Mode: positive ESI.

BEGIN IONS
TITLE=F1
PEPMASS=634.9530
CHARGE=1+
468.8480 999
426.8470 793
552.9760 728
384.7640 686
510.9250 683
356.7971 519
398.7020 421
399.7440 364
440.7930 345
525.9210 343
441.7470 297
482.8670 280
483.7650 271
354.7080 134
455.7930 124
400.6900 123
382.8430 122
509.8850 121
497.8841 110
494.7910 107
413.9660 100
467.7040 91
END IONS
Likely inorganic or metal-containing ion. Estimated probability 0.65. Retention 52.8 min.

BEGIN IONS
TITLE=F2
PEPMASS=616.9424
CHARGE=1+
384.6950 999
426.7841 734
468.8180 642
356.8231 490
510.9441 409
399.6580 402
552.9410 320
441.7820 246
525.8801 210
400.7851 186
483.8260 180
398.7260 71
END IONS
Likely inorganic or metal-containing ion. Estimated probability 0.65. Retention 52.8 min.

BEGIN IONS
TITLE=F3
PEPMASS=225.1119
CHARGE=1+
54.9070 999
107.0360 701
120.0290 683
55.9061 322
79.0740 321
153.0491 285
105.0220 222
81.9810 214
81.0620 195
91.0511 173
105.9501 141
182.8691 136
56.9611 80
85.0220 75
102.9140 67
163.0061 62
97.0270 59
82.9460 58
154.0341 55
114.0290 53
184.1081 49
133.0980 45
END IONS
The ion is C12H17O4+. A better scan would help confirm this. Some main peaks are unassigned, so the spectrum may be mixed. Retention 52.8 min.

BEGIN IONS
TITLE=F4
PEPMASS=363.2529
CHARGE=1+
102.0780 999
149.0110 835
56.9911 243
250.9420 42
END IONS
Ion formula probably C22H35O4+. A better scan would help confirm this. Some main peaks are unassigned, so the spectrum may be mixed. Retention 52.8 min.

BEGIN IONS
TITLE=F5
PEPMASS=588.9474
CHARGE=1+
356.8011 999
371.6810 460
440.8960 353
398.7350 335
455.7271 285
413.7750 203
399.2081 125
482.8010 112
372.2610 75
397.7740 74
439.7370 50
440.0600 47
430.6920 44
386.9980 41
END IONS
Likely inorganic or metal-containing ion. Estimated probability 0.65. Retention 52.8 min.

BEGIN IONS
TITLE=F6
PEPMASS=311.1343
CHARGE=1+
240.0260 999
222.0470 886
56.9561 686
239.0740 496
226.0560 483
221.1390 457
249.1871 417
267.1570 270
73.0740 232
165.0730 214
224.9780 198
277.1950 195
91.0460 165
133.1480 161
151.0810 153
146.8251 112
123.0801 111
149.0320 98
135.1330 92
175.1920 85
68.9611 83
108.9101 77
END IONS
Likely siloxane background ion. A better scan would help confirm this. Estimated probability 0.93. Retention 52.8 min.

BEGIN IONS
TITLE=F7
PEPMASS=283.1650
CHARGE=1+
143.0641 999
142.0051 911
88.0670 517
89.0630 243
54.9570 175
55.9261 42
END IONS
Ion formula probably C14H23N2O4+. A better scan would help confirm this. Some main peaks are unassigned, so the spectrum may be mixed. Retention 52.8 min.

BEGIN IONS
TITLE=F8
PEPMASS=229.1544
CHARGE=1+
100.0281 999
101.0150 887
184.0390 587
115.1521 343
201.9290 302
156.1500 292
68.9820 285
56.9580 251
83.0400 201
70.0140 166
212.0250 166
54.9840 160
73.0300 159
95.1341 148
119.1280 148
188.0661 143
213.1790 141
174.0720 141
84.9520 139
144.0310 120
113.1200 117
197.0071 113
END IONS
Ion formula probably C11H21N2O3+. A better scan would help confirm this. Some main peaks are unassigned, so the spectrum may be mixed. Retention 52.8 min.

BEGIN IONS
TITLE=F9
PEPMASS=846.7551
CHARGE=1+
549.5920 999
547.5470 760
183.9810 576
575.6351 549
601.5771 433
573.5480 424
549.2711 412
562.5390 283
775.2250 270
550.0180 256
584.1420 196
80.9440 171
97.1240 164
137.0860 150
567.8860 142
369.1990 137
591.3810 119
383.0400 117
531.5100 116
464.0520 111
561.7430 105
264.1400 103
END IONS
Ion formula probably C53H100NO6+. Retention 52.8 min.

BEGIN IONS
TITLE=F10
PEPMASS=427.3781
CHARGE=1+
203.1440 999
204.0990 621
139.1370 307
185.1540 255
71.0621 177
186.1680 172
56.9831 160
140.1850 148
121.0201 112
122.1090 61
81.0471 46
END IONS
Ion formula probably C26H51O4+. Some main peaks are unassigned, so the spectrum may be mixed. Retention 52.8 min.

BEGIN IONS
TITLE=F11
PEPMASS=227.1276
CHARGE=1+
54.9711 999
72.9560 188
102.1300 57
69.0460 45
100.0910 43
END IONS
The ion is C12H19O4+. A better scan would help confirm this. Some main peaks are unassigned, so the spectrum may be mixed. Retention 52.8 min.

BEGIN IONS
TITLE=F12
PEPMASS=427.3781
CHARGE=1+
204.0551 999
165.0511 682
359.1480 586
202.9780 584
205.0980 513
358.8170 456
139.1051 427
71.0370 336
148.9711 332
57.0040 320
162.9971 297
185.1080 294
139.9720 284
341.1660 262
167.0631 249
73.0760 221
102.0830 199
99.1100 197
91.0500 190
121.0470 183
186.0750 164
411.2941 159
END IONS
The ion is C26H51O4+. A better scan would help confirm this. Some main peaks are unassigned, so the spectrum may be mixed. Retention 52.8 min.

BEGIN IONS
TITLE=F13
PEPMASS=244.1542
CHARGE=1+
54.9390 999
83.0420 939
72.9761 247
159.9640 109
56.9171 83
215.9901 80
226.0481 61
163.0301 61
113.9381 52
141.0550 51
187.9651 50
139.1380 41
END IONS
Ion formula probably C12H22NO4+. A better scan would help confirm this. Some main peaks are unassigned, so the spectrum may be mixed. Retention 52.8 min.

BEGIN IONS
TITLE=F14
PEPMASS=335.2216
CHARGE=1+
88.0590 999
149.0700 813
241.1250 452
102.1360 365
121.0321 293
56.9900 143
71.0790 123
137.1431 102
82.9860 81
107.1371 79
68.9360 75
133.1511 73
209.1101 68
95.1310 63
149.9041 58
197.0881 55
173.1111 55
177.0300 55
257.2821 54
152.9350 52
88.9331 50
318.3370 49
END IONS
Ion formula probably C20H31O4+. Some main peaks are unassigned, so the spectrum may be mixed. Retention 52.8 min.

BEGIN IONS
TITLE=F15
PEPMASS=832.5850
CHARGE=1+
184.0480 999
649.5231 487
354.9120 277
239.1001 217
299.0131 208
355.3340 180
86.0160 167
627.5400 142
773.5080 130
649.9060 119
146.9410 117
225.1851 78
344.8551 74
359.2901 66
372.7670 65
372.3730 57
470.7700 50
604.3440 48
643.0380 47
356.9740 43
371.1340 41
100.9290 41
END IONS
Ion formula probably C48H83NO8P+. A better scan would help confirm this. Retention 52.8 min.

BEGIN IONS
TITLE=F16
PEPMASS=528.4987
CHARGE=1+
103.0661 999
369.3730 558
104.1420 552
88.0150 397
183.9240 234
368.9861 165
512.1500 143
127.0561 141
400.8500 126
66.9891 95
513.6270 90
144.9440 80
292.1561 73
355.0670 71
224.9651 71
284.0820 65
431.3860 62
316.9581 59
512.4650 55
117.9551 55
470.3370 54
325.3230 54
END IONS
Ion formula probably C32H66NO4+. Some main peaks are unassigned, so the spectrum may be mixed. Retention 52.8 min.

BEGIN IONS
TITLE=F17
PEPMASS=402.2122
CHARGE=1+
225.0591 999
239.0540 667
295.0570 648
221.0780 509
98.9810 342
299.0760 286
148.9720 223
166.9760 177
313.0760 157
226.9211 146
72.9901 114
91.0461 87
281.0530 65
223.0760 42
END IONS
Likely siloxane background ion. A better scan would help confirm this. Estimated probability 0.93. Retention 52.9 min.

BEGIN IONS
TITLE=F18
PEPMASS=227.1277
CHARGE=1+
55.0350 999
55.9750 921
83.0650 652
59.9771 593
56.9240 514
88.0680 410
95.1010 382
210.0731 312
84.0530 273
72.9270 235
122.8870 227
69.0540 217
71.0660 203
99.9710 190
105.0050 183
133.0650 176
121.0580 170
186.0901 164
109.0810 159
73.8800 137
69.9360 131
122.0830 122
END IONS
Ion formula probably C12H19O4+. Some main peaks are unassigned, so the spectrum may be mixed. Retention 52.9 min.

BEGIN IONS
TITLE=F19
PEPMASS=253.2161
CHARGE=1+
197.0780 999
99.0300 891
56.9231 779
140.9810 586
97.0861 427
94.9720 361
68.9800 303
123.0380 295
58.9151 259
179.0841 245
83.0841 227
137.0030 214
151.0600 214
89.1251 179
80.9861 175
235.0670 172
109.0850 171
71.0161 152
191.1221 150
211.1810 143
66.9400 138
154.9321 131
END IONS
No confident formula. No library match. Retention 52.9 min.

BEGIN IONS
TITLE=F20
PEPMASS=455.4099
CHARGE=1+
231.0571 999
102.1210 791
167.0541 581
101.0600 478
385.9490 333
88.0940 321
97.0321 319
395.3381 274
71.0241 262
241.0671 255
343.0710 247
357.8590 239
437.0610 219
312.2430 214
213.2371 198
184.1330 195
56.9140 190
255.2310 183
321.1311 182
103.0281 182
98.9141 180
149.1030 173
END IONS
No confident formula. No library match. Retention 52.9 min.

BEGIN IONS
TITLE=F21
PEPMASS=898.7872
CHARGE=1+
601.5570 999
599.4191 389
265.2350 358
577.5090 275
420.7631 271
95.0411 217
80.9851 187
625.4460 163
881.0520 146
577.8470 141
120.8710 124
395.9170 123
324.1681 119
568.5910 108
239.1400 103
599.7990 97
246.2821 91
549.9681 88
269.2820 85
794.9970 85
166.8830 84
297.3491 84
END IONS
Ion formula probably C57H104NO6+. Some main peaks are unassigned, so the spectrum may be mixed. Retention 52.9 min.

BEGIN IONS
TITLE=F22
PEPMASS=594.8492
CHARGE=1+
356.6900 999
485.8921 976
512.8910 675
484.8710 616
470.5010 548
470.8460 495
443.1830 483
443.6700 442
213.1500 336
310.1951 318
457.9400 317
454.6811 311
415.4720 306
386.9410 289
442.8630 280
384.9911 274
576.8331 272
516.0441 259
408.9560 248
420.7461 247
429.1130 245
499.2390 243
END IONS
Likely inorganic or metal-containing ion. Estimated probability 0.65. Retention 52.9 min.

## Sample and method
Organism: Homo sapiens
Instrument: Orbitrap Eclipse
Sample: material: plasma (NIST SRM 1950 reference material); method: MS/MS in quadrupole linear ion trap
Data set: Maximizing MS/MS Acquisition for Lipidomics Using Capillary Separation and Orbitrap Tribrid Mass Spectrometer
